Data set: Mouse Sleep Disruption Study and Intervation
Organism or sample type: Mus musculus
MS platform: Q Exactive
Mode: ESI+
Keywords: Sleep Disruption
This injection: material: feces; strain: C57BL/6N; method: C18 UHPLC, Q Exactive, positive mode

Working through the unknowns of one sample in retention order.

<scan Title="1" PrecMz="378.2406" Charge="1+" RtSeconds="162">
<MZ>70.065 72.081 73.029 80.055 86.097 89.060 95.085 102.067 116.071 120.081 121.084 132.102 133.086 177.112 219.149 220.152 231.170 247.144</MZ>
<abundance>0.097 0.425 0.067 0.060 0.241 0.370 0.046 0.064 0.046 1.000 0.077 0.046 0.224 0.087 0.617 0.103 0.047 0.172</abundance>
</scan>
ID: Fragment formulas: 247.144 C14H19N2O2+, 219.149 C13H19N2O+, 86.097 C5H12N+, 72.081 C4H10N+. Ion C20H32N3O4+, likely [M+H]+ of C20H31N3O4; structure open. Confidence 0.98.
Ranked candidates for C20H31N3O4 [M+H]+: Phe-Val-Leu, CC(C)CC(NC(=O)C(NC(=O)C(N)Cc1ccccc1)C(C)C)C(=O)O: 0.06 | Phe-Val-Ile, CCC(C)C(NC(=O)C(NC(=O)C(N)Cc1ccccc1)C(C)C)C(=O)O: 0.05 | something else: 0.89

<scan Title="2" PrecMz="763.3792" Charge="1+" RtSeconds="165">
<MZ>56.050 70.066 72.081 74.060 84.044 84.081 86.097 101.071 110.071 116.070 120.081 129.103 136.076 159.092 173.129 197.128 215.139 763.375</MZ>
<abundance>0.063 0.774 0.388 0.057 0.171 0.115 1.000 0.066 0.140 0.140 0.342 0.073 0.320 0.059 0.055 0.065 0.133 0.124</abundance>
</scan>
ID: Ion C36H52N8NaO9+, likely [M+Na]+ of C36H52N8O9; structure open. This ion alone may not settle the call. Confidence 0.83.

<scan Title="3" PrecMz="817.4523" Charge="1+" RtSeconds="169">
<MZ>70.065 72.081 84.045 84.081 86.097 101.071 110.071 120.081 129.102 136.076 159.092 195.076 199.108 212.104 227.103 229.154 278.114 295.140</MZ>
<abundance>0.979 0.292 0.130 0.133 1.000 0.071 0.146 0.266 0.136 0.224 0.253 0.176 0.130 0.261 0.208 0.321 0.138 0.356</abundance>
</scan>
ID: Best ion formula, uncertain: C39H61N8O11+. Confidence 0.56.

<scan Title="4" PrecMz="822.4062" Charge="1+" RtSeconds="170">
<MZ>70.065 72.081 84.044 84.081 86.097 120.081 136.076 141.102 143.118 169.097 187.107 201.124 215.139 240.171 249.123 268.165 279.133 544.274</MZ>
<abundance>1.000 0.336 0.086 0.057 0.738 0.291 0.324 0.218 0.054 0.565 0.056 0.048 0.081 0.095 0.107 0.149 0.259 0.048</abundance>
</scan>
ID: Ion C41H56N7O11+, likely [M+H]+ of C41H55N7O11; structure open. A better scan would help confirm this. Confidence 0.87.

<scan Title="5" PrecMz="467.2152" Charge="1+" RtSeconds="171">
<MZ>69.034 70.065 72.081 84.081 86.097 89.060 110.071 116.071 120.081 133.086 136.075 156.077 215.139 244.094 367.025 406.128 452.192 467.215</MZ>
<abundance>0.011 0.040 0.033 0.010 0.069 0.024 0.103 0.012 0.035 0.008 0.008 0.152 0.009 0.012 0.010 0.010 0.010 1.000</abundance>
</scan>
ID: [M+Na]+ of C24H32N2O6; best candidate, uncertain: JBIR-94, COc1cc(CCC(=O)NCCCCNC(=O)CCc2ccc(O)c(OC)c2)ccc1O. This ion alone may not settle the call. Confidence 0.54.

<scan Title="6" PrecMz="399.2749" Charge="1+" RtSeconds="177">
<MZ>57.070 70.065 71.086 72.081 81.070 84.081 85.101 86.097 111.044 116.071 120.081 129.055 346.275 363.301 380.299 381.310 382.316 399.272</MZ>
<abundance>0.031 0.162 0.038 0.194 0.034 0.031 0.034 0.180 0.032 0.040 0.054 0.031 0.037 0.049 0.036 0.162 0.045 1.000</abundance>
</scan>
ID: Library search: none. No formula scored well. Mass differences fit HCl to 363.301. Small ions: 116.071 C5H10NO2+, 86.097 C5H12N+, 72.081 C4H10N+, 71.086 C5H11+, 70.065 C4H8N+. Often a marker: 86.097 (leucine or isoleucine immonium), 70.065 (proline immonium); isomers are possible.

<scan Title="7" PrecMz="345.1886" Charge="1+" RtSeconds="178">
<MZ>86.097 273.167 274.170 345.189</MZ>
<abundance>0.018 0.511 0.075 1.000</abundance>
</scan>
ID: Ion C15H30NaO7+, likely [M+Na]+ of C15H30O7; structure open. A better scan would help confirm this. Confidence 0.81.
Ranked candidates for C15H30O7 [M+Na]+: CCCCOCCOCCOCCOCCOCCC(=O)O: 0.39 | CC(O)COC(C)COC(C)COC(C)COCCC(=O)O: 0.07 | something else: 0.54

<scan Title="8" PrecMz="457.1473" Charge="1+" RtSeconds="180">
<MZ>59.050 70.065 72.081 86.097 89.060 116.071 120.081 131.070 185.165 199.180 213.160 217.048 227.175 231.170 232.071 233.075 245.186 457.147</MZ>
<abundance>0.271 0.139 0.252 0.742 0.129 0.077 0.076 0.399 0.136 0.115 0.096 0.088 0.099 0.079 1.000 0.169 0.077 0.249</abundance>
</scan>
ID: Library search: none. No formula scored well. Small ions: 89.060 C4H9O2+, 86.097 C5H12N+, 72.081 C4H10N+, 70.065 C4H8N+, 59.050 C3H7O+. Often a marker: 86.097 (leucine or isoleucine immonium); isomers are possible.

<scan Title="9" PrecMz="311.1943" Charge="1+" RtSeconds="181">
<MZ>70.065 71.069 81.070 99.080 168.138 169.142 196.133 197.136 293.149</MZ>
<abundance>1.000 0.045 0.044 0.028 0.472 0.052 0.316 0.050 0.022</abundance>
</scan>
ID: Best ion formula, uncertain: C16H27N2O4+. A better scan would help confirm this. Confidence 0.66.
Ranked candidates for C16H26N2O4 [M+H]+: CCCCCC(=O)N1CCCC1C(=O)N1CCCC1C(=O)O (in silico): 0.10 | something else: 0.90

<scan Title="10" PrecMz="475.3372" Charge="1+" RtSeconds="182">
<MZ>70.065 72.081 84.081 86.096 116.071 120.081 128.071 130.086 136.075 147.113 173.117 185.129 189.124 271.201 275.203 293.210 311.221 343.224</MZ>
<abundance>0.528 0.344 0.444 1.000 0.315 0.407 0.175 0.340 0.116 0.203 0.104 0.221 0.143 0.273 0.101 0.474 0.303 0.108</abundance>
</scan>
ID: Main product ions: 86.096 C5H12N+, 84.081 C5H10N+, 70.065 C4H8N+. Best ion formula, uncertain: C24H47N2O7+. Confidence 0.69.

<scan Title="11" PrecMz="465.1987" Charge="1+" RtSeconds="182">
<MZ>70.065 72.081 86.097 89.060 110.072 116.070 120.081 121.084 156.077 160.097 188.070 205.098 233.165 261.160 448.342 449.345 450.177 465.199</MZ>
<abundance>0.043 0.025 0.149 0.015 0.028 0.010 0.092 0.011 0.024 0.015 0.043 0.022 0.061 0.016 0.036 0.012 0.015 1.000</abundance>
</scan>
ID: Ion C24H30N2NaO6+, likely [M+Na]+ of C24H30N2O6; structure open. This ion alone may not settle the call. Confidence 0.86.

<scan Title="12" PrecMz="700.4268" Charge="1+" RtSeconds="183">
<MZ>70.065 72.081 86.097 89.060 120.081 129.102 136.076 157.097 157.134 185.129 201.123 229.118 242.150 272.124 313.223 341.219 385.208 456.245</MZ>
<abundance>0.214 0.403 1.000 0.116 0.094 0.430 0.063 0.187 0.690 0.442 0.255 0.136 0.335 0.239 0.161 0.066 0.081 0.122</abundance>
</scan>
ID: Fragments: 242.150 C11H20N3O3+, 185.129 C9H17N2O2+, 157.134 C8H17N2O+, 129.102 C6H13N2O+, 86.097 C5H12N+, 72.081 C4H10N+. Ion C32H58N7O10+, likely [M+H]+ of C32H57N7O10; structure open. Confidence 0.71.

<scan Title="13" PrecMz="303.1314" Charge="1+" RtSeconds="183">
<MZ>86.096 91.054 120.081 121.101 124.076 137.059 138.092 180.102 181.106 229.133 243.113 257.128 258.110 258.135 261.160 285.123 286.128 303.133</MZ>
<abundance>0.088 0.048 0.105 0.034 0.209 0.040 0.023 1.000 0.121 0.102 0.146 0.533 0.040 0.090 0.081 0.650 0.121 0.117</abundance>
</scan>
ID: Peaks explained: 285.123 C16H17N2O3+, 257.128 C15H17N2O2+, 180.102 C10H14NO2+, 124.076 C7H10NO+. Ion C16H19N2O4+, likely [M+H]+ of C16H18N2O4; structure open. Confidence 0.89.
Ranked candidates for C16H18N2O4 [M+H]+: C=CC1=C(C)C(=CC2=C(C)C(CCC(=O)O)C(=O)N2)NC1=O: 0.17 | something else: 0.83

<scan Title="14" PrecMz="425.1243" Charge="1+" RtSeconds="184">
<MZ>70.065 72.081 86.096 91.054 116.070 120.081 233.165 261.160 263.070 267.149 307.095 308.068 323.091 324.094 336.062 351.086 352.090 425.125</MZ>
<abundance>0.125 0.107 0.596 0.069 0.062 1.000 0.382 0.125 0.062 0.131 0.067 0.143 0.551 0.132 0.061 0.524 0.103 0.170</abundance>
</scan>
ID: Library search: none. No formula scored well. Small ions: 116.070 C5H10NO2+, 91.054 C7H7+, 86.096 C5H12N+, 72.081 C4H10N+, 70.065 C4H8N+. Often a marker: 86.096 (leucine or isoleucine immonium); isomers are possible.

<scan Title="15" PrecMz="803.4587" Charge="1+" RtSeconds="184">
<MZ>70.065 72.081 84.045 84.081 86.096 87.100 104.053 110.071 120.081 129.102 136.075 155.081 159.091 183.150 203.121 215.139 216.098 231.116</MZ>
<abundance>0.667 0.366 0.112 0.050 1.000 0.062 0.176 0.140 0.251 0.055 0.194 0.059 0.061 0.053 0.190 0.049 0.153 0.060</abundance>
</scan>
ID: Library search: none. No formula scored well. Small ions: 86.096 C5H12N+, 84.081 C5H10N+, 84.045 C4H6NO+, 72.081 C4H10N+, 70.065 C4H8N+. Often a marker: 86.096 (leucine or isoleucine immonium), 70.065 (proline immonium); isomers are possible.
